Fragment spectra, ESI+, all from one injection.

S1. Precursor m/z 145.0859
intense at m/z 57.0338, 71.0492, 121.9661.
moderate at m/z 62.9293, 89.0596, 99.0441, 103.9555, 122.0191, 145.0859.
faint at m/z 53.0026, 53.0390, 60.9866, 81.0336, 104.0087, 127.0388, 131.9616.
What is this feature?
Ion formula C7H13O3+; adduct and structure open. Some main peaks are unassigned, so the spectrum may be mixed. Eluted at 1.8 min.

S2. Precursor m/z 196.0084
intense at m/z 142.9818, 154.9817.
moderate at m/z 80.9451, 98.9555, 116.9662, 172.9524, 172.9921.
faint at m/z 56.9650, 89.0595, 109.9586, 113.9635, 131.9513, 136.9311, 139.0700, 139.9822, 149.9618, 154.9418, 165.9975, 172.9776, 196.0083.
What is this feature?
Likely inorganic or metal-containing ion. Estimated probability 0.80. Eluted at 1.8 min.

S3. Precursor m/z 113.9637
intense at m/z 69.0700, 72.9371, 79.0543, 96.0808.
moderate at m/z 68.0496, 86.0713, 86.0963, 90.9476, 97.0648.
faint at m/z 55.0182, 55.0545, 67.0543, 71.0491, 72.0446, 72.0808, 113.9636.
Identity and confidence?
Reads as iron adduct ion (FeC2H4NO+). Estimated probability 0.97. Eluted at 1.8 min.

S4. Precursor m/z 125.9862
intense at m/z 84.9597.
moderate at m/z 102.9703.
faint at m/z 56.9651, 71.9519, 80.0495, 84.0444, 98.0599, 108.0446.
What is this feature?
Reads as calcium adduct ion (CaC3H4NO2+). Estimated probability 0.65. Eluted at 1.8 min.

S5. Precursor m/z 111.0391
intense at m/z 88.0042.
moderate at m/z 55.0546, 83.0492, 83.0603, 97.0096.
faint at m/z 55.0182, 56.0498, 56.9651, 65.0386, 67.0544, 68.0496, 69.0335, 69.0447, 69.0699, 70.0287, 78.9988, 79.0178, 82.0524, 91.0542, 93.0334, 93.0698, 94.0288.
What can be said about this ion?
Formula: undetermined. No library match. Eluted at 1.8 min.

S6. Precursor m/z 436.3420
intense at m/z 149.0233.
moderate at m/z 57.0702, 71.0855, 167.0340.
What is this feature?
Likely formula C26H42O4 ([M+NH4]+, ion C26H46NO4+). Class: Benzene and substituted derivatives. Estimated probability 0.93. Eluted at 1.8 min.
Possible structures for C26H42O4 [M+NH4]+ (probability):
  Dinonyl phthalate, CCCCCCCCCOC(=O)c1ccccc1C(=O)OCCCCCCCCC, p=0.11
  Octyl decyl phthalate, CCCCCCCCCCOC(=O)c1ccccc1C(=O)OCCCCCCCC, p=0.05
  1-O-heptyl 2-O-undecyl benzene-1,2-dicarboxylate, CCCCCCCCCCCOC(=O)c1ccccc1C(=O)OCCCCCCC, p=0.04
  bis(2-ethylheptyl) benzene-1,2-dicarboxylate, CCCCCC(CC)COC(=O)c1ccccc1C(=O)OCC(CC)CCCCC, p=0.03
  other, p=0.77
Fragment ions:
  57.0702 C4H9+
  71.0855 C5H11+
  149.0233 C8H5O3+
  167.0340 C8H7O4+

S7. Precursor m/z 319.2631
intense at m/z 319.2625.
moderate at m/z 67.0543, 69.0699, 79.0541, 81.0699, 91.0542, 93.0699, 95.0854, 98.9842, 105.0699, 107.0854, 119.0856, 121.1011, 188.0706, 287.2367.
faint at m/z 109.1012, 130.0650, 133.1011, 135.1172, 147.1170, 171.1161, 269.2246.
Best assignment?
A weak lead: FA 20:3;O methyl ester, C21H36O3, [M+H-H2O]+. Estimated probability 0.78. Eluted at 1.8 min.
Fragment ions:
  67.0543 C5H7+
  69.0699 C5H9+
  79.0541 C6H7+
  81.0699 C6H9+
  91.0542 C7H7+
  93.0699 C7H9+
  95.0854 C7H11+
  105.0699 C8H9+
  107.0854 C8H11+
  109.1012 C8H13+
  119.0856 C9H11+
  121.1011 C9H13+
  133.1011 C10H13+
  135.1172 C10H15+
  147.1170 C11H15+
  171.1161 C13H15+
  287.2367 C20H31O+
  319.2625 C21H35O2+ (precursor)

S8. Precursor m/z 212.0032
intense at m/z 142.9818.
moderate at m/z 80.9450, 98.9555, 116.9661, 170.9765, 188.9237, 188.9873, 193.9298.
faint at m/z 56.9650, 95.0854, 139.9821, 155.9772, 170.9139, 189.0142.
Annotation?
Likely inorganic or metal-containing ion. A better scan would help confirm this. Estimated probability 0.78. Eluted at 1.8 min.

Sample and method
Source: Mus musculus
Instrument: Q Exactive
Preparation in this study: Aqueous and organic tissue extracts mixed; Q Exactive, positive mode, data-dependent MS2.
Extract: aqueous and organic extracts mixed
Method: Q Exactive, positive mode, ddMS2
Material: oesophagus tissue
Data set: Mice GIMap Oesophagus Positive
